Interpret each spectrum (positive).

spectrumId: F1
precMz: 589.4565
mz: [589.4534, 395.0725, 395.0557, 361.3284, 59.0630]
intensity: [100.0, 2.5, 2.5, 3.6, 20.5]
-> The ion is C35H61N2O5+. This ion alone may not settle the call. Retention time: 278 s.

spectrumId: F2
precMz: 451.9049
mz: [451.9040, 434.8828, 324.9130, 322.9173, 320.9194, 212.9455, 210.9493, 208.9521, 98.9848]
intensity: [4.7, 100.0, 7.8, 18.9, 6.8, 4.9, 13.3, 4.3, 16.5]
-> Likely inorganic or metal-containing ion. Retention time: 53 s.

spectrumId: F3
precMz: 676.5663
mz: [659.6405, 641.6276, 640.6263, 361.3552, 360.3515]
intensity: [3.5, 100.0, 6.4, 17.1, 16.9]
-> Likely inorganic or metal-containing ion. Retention time: 558 s.

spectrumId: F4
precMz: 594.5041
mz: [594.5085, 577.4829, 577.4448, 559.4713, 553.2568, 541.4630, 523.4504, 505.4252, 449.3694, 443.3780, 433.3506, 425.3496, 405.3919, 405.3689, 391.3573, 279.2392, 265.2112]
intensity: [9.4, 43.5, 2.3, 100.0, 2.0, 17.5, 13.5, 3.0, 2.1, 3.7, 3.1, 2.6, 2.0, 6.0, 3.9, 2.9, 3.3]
assignment: ["precursor", "C36H65O5+", null, "C36H63O4+", null, "C36H61O3+", "C36H59O2+", null, null, null, null, null, null, null, null, null, null]
-> Ion formula probably C36H68NO5+. Retention time: 186 s.

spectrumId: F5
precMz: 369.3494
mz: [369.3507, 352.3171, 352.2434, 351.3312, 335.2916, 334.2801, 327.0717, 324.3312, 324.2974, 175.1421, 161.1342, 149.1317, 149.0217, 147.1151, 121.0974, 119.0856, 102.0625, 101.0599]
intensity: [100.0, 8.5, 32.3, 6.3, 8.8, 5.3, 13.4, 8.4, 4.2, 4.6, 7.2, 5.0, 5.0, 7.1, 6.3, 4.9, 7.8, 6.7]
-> Losses from the precursor: CH3NO to 324.3312. No confident formula. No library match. Retention time: 181 s.

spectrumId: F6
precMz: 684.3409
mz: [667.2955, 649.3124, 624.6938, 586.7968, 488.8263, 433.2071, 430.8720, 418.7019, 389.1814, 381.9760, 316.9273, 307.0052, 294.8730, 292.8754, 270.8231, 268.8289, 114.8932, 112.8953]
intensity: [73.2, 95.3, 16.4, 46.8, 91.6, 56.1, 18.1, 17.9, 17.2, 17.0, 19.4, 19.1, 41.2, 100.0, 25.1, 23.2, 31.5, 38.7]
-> The ion is C30H54NO16+. A better scan would help confirm this. Retention time: 23 s.

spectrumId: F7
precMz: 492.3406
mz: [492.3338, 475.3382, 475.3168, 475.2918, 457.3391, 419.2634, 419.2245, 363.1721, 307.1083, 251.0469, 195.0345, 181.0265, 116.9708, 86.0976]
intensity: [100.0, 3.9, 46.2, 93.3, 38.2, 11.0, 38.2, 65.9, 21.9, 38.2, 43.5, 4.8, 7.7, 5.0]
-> Losses from the precursor: NH3 to 475.3168. By mass alone: 86.0976 C5H12N+. No confident formula. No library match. Retention time: 229 s.

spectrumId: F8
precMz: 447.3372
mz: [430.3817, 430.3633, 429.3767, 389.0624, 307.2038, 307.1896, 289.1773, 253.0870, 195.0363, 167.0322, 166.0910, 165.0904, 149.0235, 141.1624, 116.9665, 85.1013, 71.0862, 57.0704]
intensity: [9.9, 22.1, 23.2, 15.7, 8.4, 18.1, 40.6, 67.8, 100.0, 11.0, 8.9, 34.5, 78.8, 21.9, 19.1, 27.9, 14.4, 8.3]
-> By mass alone: 85.1013 C6H13+, 71.0862 C5H11+, 57.0704 C4H9+. No confident formula. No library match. Retention time: 329 s.

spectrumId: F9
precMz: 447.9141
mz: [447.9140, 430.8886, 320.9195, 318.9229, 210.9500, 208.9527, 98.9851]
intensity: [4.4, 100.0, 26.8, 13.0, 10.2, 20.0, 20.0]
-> Likely inorganic or metal-containing ion. Retention time: 51 s.

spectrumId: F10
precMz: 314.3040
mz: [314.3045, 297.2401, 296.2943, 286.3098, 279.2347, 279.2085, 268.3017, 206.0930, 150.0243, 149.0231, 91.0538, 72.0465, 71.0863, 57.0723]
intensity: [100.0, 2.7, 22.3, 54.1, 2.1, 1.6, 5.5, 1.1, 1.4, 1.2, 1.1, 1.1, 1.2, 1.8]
assignment: ["precursor", null, "C19H38NO+", "C18H40NO+", null, null, "C18H38N+", null, null, null, null, null, null, null]
-> Ion C19H40NO2+, likely [M+H]+ of C19H39NO2; structure open. Retention time: 180 s.

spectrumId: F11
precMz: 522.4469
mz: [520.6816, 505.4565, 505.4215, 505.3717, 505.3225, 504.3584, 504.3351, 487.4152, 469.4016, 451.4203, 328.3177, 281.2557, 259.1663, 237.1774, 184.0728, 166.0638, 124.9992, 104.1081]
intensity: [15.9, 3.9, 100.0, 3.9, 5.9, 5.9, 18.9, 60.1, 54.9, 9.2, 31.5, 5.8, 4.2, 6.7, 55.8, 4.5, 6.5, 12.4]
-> Losses from the precursor: NH3 to 505.4215. By mass alone: 104.1081 C5H14NO+. No confident formula. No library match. Retention time: 177 s.

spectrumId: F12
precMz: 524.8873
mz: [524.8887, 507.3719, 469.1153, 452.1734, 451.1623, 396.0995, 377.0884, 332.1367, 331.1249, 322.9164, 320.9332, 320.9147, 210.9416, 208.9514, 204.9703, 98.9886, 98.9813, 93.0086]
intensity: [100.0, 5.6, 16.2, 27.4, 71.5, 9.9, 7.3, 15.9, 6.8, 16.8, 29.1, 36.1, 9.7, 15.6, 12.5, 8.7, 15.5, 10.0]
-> Likely inorganic or metal-containing ion. A better scan would help confirm this. Retention time: 62 s.

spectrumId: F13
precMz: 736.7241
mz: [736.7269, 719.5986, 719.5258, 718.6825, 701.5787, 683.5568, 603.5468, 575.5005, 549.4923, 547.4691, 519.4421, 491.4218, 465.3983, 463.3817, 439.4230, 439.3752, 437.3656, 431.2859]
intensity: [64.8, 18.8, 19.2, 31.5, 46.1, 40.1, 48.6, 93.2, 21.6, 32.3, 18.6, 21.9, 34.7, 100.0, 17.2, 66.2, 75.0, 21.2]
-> No confident formula. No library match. Retention time: 557 s.

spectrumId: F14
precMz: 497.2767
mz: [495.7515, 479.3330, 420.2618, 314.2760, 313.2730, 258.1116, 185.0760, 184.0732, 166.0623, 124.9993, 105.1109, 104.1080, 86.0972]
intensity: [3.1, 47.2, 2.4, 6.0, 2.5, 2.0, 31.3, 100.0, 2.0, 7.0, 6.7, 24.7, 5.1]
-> By mass alone: 104.1080 C5H14NO+, 86.0972 C5H12N+. No confident formula. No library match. Retention time: 101 s.

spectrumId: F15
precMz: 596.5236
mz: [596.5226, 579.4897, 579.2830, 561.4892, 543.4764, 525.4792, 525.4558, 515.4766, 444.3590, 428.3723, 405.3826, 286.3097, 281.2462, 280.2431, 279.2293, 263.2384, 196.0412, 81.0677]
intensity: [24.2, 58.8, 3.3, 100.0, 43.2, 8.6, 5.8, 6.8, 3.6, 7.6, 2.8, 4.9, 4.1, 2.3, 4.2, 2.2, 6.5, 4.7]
assignment: ["precursor", null, null, "C36H65O4+", "C36H63O3+", null, null, null, null, "C25H50NO4+", null, "C18H40NO+", "C18H33O2+", null, null, null, null, null]
-> Ion formula probably C36H70NO5+. Retention time: 220 s.

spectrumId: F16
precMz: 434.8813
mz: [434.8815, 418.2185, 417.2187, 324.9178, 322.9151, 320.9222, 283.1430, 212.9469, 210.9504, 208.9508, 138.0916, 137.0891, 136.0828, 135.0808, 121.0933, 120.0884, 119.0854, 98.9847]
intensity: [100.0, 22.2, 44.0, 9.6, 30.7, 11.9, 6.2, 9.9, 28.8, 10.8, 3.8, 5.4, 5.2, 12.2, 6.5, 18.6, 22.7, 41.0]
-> Likely inorganic or metal-containing ion. A better scan would help confirm this. Retention time: 51 s.

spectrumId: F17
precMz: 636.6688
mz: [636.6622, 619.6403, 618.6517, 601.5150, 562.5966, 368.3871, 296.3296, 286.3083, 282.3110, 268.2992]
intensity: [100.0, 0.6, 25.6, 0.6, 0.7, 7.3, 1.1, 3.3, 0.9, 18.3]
assignment: ["precursor", null, "C42H84NO+", null, null, "C24H50NO+", "C20H42N+", "C18H40NO+", null, "C18H38N+"]
-> Tentatively N-[(2S,3R)-3-hydroxyoctadecan-2-yl]tetracosanamide, CCCCCCCCCCCCCCCCCCCCCCCC(=O)NC(C)C(O)CCCCCCCCCCCCCCC or a related isomer (C42H85NO2, [M+H]+). Retention time: 561 s.
Chance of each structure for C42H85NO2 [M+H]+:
  N-[(2S,3R)-3-hydroxyoctadecan-2-yl]tetracosanamide, CCCCCCCCCCCCCCCCCCCCCCCC(=O)NC(C)C(O)CCCCCCCCCCCCCCC (0.53)
  N-(1-hydroxyoctadecan-2-yl)tetracosanamide, CCCCCCCCCCCCCCCCCCCCCCCC(=O)NC(CO)CCCCCCCCCCCCCCCC (0.05)
  something else (0.42)

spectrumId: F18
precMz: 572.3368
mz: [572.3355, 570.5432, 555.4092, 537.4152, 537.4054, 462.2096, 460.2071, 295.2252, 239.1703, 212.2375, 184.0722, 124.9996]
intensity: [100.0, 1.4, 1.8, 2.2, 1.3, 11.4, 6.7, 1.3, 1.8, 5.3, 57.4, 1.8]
assignment: ["precursor", null, null, null, null, null, "C21H35NO8P+", null, null, "C14H30N+", "C5H15NO4P+", null]
-> Ion formula probably C29H51NO8P+. Retention time: 81 s.

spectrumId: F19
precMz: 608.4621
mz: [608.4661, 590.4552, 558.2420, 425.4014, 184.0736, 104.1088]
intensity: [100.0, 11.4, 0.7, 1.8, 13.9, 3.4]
assignment: ["precursor", "C32H65NO6P+", null, "C27H53O3+", "C5H15NO4P+", null]
-> A weak lead: LPC 24:0, C32H66NO7P, [M+H]+. Retention time: 321 s.

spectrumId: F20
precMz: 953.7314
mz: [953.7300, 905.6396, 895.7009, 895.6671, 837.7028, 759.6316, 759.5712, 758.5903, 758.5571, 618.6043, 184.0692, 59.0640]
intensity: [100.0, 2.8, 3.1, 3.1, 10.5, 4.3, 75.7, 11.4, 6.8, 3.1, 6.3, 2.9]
assignment: ["precursor", null, null, null, null, null, "C41H80N2O8P+", null, null, null, null, null]
-> A weak lead: PS O-48:5, C54H98NO9P, [M+NH4]+. Retention time: 499 s.

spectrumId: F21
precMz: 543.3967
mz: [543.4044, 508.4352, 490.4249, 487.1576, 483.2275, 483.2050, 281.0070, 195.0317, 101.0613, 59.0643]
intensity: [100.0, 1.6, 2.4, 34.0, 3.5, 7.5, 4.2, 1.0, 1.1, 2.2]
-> Ion formula probably C32H56NaO5+. This ion alone may not settle the call. Retention time: 119 s.

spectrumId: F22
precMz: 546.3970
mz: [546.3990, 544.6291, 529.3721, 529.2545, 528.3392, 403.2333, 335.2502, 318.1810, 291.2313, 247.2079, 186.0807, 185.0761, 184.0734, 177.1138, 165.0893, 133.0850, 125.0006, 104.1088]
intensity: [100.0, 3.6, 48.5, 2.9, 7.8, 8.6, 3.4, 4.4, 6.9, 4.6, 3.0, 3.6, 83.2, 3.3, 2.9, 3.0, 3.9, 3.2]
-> Losses from the precursor: NH3 to 529.3721. No confident formula. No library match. Retention time: 89 s.

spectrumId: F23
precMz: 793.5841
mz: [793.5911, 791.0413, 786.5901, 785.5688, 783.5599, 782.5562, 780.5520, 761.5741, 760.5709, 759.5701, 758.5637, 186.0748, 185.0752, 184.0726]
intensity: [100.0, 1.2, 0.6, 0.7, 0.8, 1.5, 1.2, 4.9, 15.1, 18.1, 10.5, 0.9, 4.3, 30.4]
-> Ion formula probably C46H83NO7P+. The selected precursor is its M+1 isotope peak. Retention time: 382 s.

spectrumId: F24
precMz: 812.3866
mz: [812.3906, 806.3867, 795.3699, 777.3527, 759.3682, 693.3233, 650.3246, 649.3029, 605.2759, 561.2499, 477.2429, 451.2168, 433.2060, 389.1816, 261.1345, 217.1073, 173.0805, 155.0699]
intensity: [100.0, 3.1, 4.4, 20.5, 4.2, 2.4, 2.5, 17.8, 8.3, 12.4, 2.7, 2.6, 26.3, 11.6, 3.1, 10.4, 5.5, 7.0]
assignment: ["precursor", null, "C36H59O19+", "C36H57O18+", "C33H59O19+", "C28H53O19+", "C26H52NO17+", "C30H49O15+", "C28H45O14+", null, null, "C20H35O11+", "C20H33O10+", "C18H29O9+", "C12H21O6+", "C10H17O5+", "C8H13O4+", "C8H11O3+"]
-> Ion C36H62NO19+, likely [M+NH4]+ of C36H58O19; structure open. Retention time: 21 s.
Chance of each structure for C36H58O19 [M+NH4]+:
  O=C(O)CCCCC(=O)OCCOCCOC(=O)CCCCC(=O)OCCOCCOC(=O)CCCCC(=O)OCCOCCOC(=O)CCCCC(=O)O (in silico) (0.22)
  something else (0.78)

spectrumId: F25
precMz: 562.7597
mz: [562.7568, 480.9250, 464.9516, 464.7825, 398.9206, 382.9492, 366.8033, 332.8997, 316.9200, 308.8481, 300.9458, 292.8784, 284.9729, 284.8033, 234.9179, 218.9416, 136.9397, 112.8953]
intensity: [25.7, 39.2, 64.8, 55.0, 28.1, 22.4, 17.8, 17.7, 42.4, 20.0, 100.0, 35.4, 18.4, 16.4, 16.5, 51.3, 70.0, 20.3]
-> Likely inorganic or metal-containing ion. Retention time: 26 s.

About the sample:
Species: Homo sapiens
Study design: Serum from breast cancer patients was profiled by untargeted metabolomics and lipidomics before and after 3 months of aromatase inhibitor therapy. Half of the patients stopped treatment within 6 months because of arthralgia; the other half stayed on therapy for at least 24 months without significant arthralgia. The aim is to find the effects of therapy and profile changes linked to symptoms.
This injection: treatment: aromatase inhibitor therapy; method: positive mode; time: 3 months; clinical group: no significant arthralgia, stayed on therapy; material: serum
Title: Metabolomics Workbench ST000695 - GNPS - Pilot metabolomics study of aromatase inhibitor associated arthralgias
